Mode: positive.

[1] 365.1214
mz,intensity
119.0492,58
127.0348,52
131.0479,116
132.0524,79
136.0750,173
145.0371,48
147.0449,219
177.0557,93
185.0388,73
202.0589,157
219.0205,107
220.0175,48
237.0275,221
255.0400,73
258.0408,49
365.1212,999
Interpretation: Ion formula C16H22NaO8+; adduct and structure open. This scan alone may not settle the call. Elutes at 104 s.

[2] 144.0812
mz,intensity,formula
89.0415,50,
90.0481,59,
91.0550,540,C7H7+ (loss of C3H3N)
103.0520,62,
105.0432,89,
115.0536,519,C9H7+ (loss of CH3N)
116.0532,74,
117.0692,364,C9H9+ (loss of HCN)
118.0598,49,
119.0473,113,
127.0549,78,C10H7+ (loss of NH3)
128.0512,57,
129.0402,43,
142.0677,78,
144.0806,999,precursor
Interpretation: Best ion formula, uncertain: C10H10N+. This scan alone may not settle the call. Elutes at 105 s.

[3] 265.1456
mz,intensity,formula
104.0534,72,
105.0690,98,
117.0338,243,C8H5O+ (loss of C7H16O3)
119.0854,152,C9H11+ (loss of C6H10O4)
121.0652,85,C8H9O+ (loss of C7H12O3)
131.0849,114,C10H11+ (loss of C5H10O4)
135.0814,98,C9H11O+ (loss of C6H10O3)
145.0283,951,C9H5O2+ (loss of C6H16O2)
145.1014,92,C11H13+ (loss of C4H8O4)
146.0327,97,
147.0804,141,C10H11O+ (loss of C5H10O3)
149.0598,235,C9H9O2+ (loss of C6H12O2)
158.0722,120,C11H10O+•
159.0802,107,C11H11O+ (loss of C4H10O3)
172.0887,89,
175.0751,84,C11H11O2+ (loss of C4H10O2)
177.0542,999,C10H9O3+ (loss of C5H12O)
178.0573,98,
Interpretation: Likely formula C15H20O4 ([M+H]+, ion C15H21O4+). Elutes at 120 s.

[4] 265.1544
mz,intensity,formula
72.0828,617,
103.0551,92,C8H7+ (loss of C6H14N2O3)
120.0806,999,C8H10N+ (loss of C6H11NO3)
131.0497,93,C9H7O+ (loss of C5H14N2O2)
145.0270,48,
166.0852,224,
Interpretation: Likely formula C14H20N2O3 ([M+H]+, ion C14H21N2O3+). Likely class: Carboxylic acids and derivatives. Elutes at 132 s.
Candidates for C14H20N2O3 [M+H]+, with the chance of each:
10% Valylphenylalanine, CC(C)C(N)C(=O)NC(Cc1ccccc1)C(=O)O
90% none of these

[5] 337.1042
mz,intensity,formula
86.1007,34,
113.0600,39,
117.0338,37,
119.0493,244,C8H7O+
120.0821,44,
145.0307,154,
147.0441,999,C9H7O2+ (loss of C9H11NaO3)
148.0468,55,
177.0552,246,C10H9O3+ (loss of C8H9NaO2)
234.1242,49,
337.1050,153,precursor
Interpretation: [M+Na]+ of C18H18O5; best candidate, uncertain: Diethylene glycol dibenzoate, O=C(OCCOCCOC(=O)c1ccccc1)c1ccccc1. This ion alone may not settle the call. Elutes at 144 s.

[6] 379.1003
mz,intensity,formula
86.0977,74,
119.0499,98,C8H7O+
129.1033,73,
145.0260,187,C7H6NaO2+
147.0456,206,
175.0381,269,
175.1179,197,
177.0560,302,
178.0578,79,
185.0416,281,C6H10NaO5+ (loss of C10H10O4)
207.0367,74,
207.0659,999,C11H11O4+ (loss of C5H9NaO5)
208.0627,112,
217.0453,77,
237.0288,84,
287.0467,105,
377.1842,81,
379.1010,269,precursor
Interpretation: [M+Na]+ of C16H20O9; probably Feruloyl Hexoside, COc1cc(C=CC(=O)OC2OC(CO)C(O)C(O)C2O)ccc1O or a near isomer. This scan alone may not settle the call. Elutes at 176 s.
Candidates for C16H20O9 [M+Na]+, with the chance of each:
48% Feruloyl Hexoside, COc1cc(C=CC(=O)OC2OC(CO)C(O)C(O)C2O)ccc1O
4% COc1cc(C=CC(=O)O)ccc1OC1OC(CO)C(O)C(O)C1O
4% COc1cc(C=CC(=O)OC(C=O)C(O)C(O)C(O)CO)ccc1O
44% none of these

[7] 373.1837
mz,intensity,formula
91.0547,6,C7H7+
119.0500,20,C8H7O+
129.1023,11,
145.0293,27,C9H5O2+
147.0435,121,C9H7O2+
148.0485,9,
149.0611,7,
154.0397,6,
158.9967,9,
163.0408,7,
177.0105,9,
177.0542,68,C10H9O3+ (loss of C6H21NaO5)
178.0555,8,
195.0770,21,
215.0950,7,
245.1066,9,
371.1443,9,
373.1833,999,precursor
Interpretation: Likely formula C16H30O8 ([M+Na]+, ion C16H30NaO8+). This ion alone may not settle the call. Elutes at 178 s.

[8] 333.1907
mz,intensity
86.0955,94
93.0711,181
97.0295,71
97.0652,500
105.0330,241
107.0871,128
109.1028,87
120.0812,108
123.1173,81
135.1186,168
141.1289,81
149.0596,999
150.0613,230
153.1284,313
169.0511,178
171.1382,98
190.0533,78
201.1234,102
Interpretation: Low-mass fragments fit 171.1382 C10H19O2+, 123.1173 C9H15+, 120.0812 C8H10N+, 97.0652 C6H9O+. No confident formula. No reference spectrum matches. Elutes at 179 s.

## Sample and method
Source given for the study: food metagenome
Acquired on: maXis
Sample metadata: method: C18 reverse phase UHPLC, ESI positive, Bruker maXis impact HD; extract: ethanol-water (19:1); setting: solid material, frozen; material: Lemon_peel; food category: food_source_plant
Dataset: GFOP - Food - Beverage - Data set 1
